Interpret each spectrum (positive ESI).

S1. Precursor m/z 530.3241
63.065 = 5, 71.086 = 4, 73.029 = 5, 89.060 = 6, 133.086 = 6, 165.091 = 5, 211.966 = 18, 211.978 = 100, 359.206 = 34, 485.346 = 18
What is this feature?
Small ions: 133.086 C6H13O3+, 89.060 C4H9O2+. RT = 5.7 min

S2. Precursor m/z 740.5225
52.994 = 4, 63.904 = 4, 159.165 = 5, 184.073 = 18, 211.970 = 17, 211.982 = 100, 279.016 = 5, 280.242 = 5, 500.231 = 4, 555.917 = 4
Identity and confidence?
Ion formula probably C41H75NO8P+. This scan alone may not settle the call. RT = 3.4 min

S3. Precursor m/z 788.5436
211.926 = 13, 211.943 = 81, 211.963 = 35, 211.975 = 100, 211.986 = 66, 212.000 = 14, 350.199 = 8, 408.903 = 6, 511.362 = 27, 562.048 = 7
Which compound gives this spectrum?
Ion formula probably C42H79NO10P+. RT = 3.7 min

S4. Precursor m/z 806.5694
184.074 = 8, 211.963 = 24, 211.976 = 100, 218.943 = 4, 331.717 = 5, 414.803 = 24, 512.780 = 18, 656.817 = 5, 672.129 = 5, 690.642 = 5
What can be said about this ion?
Ion formula probably C46H81NO8P+. RT = 5.5 min

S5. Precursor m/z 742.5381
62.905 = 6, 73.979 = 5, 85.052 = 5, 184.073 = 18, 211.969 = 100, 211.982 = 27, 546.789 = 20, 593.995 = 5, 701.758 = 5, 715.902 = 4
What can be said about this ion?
Ion formula probably C41H77NO8P+. Some main peaks are unassigned, so the spectrum may be mixed. RT = 5.5 min

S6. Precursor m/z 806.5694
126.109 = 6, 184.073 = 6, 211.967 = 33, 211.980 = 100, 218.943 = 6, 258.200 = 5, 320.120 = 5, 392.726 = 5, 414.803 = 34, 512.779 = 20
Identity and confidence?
Ion formula probably C46H81NO8P+. Some main peaks are unassigned, so the spectrum may be mixed. RT = 4.7 min

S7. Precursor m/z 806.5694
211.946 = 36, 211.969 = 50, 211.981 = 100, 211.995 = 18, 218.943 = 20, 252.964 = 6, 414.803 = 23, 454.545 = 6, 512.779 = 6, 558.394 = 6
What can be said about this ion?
Ion formula probably C46H81NO8P+. Some main peaks are unassigned, so the spectrum may be mixed. RT = 3.5 min

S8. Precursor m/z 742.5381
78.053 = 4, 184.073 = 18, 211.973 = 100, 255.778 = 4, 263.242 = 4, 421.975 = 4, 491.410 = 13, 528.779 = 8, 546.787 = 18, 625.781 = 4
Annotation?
Ion formula probably C41H77NO8P+. This scan alone may not settle the call. RT = 5.9 min

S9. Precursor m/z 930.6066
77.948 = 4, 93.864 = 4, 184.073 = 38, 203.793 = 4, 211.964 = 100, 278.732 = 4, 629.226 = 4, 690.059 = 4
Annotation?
Ion formula probably C49H89NO13P+. Some main peaks are unassigned, so the spectrum may be mixed. RT = 6.8 min

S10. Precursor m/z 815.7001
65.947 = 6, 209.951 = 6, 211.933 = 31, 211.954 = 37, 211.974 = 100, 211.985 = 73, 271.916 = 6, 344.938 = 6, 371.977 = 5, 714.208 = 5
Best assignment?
Ion formula probably C47H96N2O6P+. RT = 3.7 min

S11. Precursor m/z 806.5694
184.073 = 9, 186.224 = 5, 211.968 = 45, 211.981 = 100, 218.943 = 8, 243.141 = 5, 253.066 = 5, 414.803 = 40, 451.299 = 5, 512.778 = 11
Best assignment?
Ion formula probably C46H81NO8P+. RT = 4.3 min

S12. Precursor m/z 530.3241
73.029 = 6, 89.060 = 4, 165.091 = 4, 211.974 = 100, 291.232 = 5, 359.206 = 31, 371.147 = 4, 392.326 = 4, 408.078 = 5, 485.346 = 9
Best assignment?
Ranked ion formulas (unconfirmed): C27H49NO7P+ (44% of fragment height). Top candidate: [M+H]+ of C27H48NO7P. Under C27H49NO7P+: fragment formulas: 291.232 C19H31O2+, 73.029 C3H5O2+. RT = 4.9 min

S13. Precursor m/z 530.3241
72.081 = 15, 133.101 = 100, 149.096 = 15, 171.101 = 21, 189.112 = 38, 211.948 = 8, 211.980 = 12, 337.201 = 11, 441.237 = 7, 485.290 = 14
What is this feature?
Ranked ion formulas (unconfirmed): C27H49NO7P+ (74% of fragment height). Top candidate: [M+H]+ of C27H48NO7P. Under C27H49NO7P+: fragment formulas: 189.112 C9H17O4+, 171.101 C9H15O3+, 149.096 C10H13O+, 133.101 C10H13+, 72.081 C4H10N+. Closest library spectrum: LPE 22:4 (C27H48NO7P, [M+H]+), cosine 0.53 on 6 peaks; too weak to name it. RT = 4.1 min

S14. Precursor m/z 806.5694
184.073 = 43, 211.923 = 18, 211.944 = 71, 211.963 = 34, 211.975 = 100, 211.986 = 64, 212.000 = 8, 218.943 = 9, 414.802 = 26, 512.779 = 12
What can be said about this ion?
C46H81NO8P+; most likely C46H80NO8P as [M+H]+. No structure assigned. RT = 3.9 min

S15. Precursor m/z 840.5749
70.962 = 5, 78.104 = 5, 211.930 = 8, 211.952 = 26, 211.958 = 27, 211.975 = 100, 211.987 = 56 [C8H5O5P+•], 523.196 = 5, 675.545 = 5, 700.364 = 6
Which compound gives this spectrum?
Ion formula probably C46H83NO10P+. This scan alone may not settle the call. RT = 3.5 min

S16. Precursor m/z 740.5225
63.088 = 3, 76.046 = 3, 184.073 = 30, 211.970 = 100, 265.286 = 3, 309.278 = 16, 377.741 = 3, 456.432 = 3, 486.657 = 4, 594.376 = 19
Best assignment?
Ion formula probably C41H75NO8P+. This scan alone may not settle the call. RT = 6.2 min

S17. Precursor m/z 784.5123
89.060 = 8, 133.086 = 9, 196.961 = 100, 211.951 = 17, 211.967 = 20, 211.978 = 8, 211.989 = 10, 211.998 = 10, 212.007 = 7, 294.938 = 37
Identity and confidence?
Small ions: 133.086 C6H13O3+, 89.060 C4H9O2+. RT = 1.4 min

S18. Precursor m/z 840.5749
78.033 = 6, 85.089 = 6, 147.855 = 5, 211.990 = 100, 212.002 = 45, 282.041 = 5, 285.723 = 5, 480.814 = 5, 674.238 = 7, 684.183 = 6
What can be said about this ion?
Ion formula probably C46H83NO10P+. RT = 1.5 min

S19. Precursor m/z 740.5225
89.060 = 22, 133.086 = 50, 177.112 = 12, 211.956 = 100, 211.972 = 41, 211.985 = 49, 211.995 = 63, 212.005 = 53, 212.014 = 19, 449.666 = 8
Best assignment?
Ion formula probably C41H75NO8P+. This scan alone may not settle the call. Some main peaks are unassigned, so the spectrum may be mixed. RT = 1.4 min

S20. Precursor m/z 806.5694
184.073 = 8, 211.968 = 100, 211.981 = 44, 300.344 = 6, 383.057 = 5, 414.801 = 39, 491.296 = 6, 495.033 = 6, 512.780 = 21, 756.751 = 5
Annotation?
Ion formula probably C46H81NO8P+. Some main peaks are unassigned, so the spectrum may be mixed. RT = 5.1 min

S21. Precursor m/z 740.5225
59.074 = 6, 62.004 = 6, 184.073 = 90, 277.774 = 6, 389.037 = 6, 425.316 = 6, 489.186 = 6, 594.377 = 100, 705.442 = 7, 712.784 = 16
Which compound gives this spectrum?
Ion formula C41H75NO8P+; adduct and structure open. Some main peaks are unassigned, so the spectrum may be mixed. RT = 6.7 min

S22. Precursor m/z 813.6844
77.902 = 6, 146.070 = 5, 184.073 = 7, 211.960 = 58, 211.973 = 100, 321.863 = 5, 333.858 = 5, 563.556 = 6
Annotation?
Ion formula probably C47H94N2O6P+. RT = 7.0 min

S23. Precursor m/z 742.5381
184.073 = 21 [C5H15NO4P+], 211.974 = 100, 211.987 = 49 [C8H5O5P+•], 328.676 = 6, 516.167 = 6, 546.792 = 6
Identity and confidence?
C41H77NO8P+; most likely C41H76NO8P as [M+H]+. No structure assigned. Likely class: Glycerophospholipids. RT = 4.3 min

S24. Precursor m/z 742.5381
113.042 = 3, 184.073 = 4, 465.394 = 100 [C29H53O4+], 528.777 = 11, 546.788 = 21, 712.798 = 12
Identity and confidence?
Ion formula probably C41H77NO8P+. This scan alone may not settle the call. RT = 6.9 min

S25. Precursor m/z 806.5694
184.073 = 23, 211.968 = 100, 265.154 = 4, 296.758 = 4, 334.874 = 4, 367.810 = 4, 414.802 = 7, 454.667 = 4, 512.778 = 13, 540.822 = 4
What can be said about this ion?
Ion formula probably C46H81NO8P+. Some main peaks are unassigned, so the spectrum may be mixed. RT = 6.7 min

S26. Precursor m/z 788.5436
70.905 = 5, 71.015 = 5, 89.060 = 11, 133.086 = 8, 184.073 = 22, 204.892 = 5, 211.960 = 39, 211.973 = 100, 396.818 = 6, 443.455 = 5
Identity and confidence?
Ion formula probably C42H79NO10P+. RT = 6.9 min

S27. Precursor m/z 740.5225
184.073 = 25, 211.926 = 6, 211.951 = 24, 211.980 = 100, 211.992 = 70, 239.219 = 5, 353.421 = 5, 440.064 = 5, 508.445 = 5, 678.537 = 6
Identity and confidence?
Ion formula C41H75NO8P+; adduct and structure open. This scan alone may not settle the call. Some main peaks are unassigned, so the spectrum may be mixed. RT = 2.6 min

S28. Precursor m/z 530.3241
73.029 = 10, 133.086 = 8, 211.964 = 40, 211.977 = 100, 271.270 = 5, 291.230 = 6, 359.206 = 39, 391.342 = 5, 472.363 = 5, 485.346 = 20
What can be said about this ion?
Small ions: 133.086 C6H13O3+, 73.029 C3H5O2+. RT = 6.1 min

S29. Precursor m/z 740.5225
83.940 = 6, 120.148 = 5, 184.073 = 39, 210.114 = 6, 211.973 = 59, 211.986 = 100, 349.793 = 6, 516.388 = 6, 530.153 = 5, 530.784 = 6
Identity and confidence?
Ion formula C41H75NO8P+; adduct and structure open. This scan alone may not settle the call. RT = 3.0 min

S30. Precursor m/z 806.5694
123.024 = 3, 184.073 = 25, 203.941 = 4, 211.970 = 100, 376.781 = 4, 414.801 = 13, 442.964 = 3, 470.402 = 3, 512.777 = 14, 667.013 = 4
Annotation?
Ion formula probably C46H81NO8P+. RT = 5.9 min

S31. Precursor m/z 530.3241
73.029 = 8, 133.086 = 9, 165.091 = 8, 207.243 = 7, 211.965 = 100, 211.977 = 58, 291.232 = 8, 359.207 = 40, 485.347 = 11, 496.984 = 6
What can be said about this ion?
Small ions: 133.086 C6H13O3+, 73.029 C3H5O2+. RT = 6.9 min

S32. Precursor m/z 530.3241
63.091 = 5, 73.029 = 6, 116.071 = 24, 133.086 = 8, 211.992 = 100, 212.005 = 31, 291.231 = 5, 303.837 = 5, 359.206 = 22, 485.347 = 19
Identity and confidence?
Small ions: 133.086 C6H13O3+, 116.071 C5H10NO2+, 73.029 C3H5O2+. RT = 1.7 min

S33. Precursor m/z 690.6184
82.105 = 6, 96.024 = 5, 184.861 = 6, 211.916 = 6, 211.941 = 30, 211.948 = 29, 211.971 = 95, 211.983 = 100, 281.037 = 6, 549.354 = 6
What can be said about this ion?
Likely inorganic or metal-containing ion. RT = 3.5 min

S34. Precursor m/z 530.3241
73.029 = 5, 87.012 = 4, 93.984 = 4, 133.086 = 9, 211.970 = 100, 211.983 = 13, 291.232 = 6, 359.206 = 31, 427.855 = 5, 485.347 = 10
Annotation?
Small ions: 133.086 C6H13O3+, 73.029 C3H5O2+. RT = 5.3 min

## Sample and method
Organism or sample type: Saccharomyces cerevisiae
MS platform: Q Exactive
Method: LC-MS PRM, Q Exactive HF, C18 reverse phase
Material: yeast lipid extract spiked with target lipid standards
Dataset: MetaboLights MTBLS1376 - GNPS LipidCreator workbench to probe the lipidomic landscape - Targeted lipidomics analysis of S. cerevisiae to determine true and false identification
